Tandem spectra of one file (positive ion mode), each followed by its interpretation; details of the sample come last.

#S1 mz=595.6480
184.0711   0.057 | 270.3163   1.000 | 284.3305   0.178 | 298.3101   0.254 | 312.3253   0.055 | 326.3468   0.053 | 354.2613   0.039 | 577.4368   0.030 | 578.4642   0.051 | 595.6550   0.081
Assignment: Formula candidates: C39H83N2O+, score 0.37. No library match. Observed at 277 s.

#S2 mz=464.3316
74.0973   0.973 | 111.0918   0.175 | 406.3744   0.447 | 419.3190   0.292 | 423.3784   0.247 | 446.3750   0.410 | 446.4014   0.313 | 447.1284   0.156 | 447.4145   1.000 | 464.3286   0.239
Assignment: Low-mass fragments fit 111.0918 C6H11N2+, 74.0973 C4H12N+. Formula: undetermined. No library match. Observed at 294 s.

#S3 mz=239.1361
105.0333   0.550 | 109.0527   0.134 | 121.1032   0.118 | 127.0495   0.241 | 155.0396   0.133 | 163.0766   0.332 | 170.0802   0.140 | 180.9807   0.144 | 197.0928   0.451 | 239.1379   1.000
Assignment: Formula: undetermined. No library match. Observed at 172 s.

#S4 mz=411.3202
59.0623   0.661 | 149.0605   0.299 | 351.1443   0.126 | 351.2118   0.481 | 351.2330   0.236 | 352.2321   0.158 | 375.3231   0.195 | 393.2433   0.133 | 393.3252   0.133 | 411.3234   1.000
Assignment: Ion formula probably C23H43N2O4+. Another ion of the same compound would help confirm this. Observed at 95 s.

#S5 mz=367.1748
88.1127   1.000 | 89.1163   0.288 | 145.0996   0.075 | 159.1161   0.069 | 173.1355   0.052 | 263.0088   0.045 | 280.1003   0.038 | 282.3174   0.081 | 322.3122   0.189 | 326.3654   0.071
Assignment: Low-mass fragments fit 159.1161 C12H15+, 88.1127 C5H14N+. Formula: undetermined. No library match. Observed at 333 s.

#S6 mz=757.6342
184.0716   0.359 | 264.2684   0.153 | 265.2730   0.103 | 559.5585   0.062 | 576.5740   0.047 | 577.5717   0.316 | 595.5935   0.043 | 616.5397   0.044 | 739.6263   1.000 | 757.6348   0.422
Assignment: Losses from the precursor: H2O to 739.6263, C6H12O6 to 577.5717. Formula: undetermined. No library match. Observed at 374 s.

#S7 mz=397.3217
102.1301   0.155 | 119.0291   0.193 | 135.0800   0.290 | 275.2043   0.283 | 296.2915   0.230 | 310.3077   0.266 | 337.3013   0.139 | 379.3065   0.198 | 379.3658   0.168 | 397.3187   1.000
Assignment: Losses from the precursor: C2H4O2 to 337.3013. Formula: undetermined. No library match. Observed at 165 s.

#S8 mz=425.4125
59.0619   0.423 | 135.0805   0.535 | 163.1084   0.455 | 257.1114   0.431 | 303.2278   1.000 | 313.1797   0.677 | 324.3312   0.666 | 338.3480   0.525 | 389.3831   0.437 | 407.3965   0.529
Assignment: Formula: undetermined. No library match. Observed at 211 s.

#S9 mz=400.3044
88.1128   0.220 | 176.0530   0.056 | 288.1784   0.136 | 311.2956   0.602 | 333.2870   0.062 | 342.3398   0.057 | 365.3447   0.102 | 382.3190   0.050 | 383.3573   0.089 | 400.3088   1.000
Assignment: Low-mass fragments fit 88.1128 C5H14N+. Formula candidates: C22H42NO5+, score 0.17. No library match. Observed at 165 s.

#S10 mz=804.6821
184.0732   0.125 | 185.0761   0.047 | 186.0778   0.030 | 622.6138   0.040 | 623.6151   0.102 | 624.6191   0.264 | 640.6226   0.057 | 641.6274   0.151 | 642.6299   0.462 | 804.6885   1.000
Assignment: A weak lead: HexCer 40:0;O3, C46H91NO9, [M+H]+. The selected precursor is its M+2 isotope peak. Observed at 477 s.

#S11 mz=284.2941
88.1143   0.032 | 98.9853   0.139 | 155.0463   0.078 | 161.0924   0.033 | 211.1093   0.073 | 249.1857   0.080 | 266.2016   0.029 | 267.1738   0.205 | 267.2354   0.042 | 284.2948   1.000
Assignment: Ion formula probably C18H38NO+. Observed at 69 s.

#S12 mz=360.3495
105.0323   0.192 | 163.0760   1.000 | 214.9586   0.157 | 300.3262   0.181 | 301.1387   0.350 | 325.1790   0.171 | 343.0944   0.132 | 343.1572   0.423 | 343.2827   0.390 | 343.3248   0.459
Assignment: Losses from the precursor: NH3 to 343.3248. Formula: undetermined. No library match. Observed at 213 s.

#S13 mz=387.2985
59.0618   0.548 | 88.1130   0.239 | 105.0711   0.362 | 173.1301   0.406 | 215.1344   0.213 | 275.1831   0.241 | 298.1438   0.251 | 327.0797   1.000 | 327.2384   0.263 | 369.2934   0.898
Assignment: Low-mass fragments fit 88.1130 C5H14N+. Formula: undetermined. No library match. Observed at 72 s.

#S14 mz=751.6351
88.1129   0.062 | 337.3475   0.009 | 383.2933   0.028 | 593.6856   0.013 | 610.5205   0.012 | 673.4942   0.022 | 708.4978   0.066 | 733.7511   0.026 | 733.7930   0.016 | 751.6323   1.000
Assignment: Composition C51H84NaO2+; not identified further. Another ion of the same compound would help confirm this. Observed at 668 s.

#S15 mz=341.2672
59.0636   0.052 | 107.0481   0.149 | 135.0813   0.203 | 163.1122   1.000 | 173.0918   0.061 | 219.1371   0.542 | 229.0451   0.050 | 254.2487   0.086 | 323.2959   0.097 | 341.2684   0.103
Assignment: Formula candidates: C20H37O4+, score 0.78. The first would be C20H36O4 as [M+H]+. Under C20H37O4+: assigned ions: 163.1122 C11H15O+, 135.0813 C9H11O+, 107.0481 C7H7O+. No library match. Observed at 87 s.

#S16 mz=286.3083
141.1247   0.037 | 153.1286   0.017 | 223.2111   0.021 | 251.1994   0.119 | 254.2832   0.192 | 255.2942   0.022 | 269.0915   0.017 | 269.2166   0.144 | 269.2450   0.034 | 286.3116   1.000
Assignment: Losses from the precursor: CH4O to 254.2832. Formula: undetermined. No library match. Observed at 345 s.

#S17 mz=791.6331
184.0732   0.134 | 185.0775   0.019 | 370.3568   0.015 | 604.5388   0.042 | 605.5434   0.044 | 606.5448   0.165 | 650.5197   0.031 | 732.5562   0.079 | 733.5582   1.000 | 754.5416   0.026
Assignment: Ion formula probably C44H89NO8P+. The selected precursor is its M+1 isotope peak. Observed at 367 s.

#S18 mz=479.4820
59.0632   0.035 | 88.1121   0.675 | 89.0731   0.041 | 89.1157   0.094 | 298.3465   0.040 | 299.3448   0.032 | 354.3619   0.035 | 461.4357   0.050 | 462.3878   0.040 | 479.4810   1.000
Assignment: Composition C32H63O2+; not identified further. Another ion of the same compound would help confirm this. Observed at 343 s.

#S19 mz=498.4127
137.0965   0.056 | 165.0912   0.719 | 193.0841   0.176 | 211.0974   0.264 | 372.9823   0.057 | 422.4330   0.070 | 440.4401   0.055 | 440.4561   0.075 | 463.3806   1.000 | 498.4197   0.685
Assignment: Low-mass fragments fit 137.0965 C9H13O+. Formula candidates: C29H56NO5+, score 0.47. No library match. Observed at 331 s.

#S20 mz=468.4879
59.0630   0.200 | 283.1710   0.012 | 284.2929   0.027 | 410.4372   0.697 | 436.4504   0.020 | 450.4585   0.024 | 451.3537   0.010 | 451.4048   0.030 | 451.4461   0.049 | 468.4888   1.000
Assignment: Formula candidates: C29H62N3O+, score 0.13. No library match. Observed at 379 s.

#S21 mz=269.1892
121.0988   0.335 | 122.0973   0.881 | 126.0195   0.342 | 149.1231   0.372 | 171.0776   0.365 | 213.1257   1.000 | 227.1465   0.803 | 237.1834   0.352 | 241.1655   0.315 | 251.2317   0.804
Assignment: Losses from the precursor: C4H8 to 213.1257. Formula: undetermined. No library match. Observed at 95 s.

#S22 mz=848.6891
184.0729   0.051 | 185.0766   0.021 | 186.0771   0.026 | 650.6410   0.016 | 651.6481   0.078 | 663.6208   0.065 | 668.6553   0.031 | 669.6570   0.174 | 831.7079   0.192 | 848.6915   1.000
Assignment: Ion formula probably C49H95NNaO8+. Another ion of the same compound would help confirm this. Observed at 505 s.
Peak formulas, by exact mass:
848.6915 precursor
669.6570 C46H85O2+
668.6553 C42H86NO4+
650.6410 C42H84NO3+
186.0771 C8H12NO4+

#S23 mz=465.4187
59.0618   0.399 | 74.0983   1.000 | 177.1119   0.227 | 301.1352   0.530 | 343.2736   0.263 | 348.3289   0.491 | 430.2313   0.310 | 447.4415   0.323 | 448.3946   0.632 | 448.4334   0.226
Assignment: Losses from the precursor: NH3 to 448.3946. Formula: undetermined. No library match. Observed at 268 s.

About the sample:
Sample origin: Mus musculus
Time: 24 weeks of age
Material: sciatic nerve
Strain: C57BL/6
Treatment: high-fat diet, diet reversed to control
Data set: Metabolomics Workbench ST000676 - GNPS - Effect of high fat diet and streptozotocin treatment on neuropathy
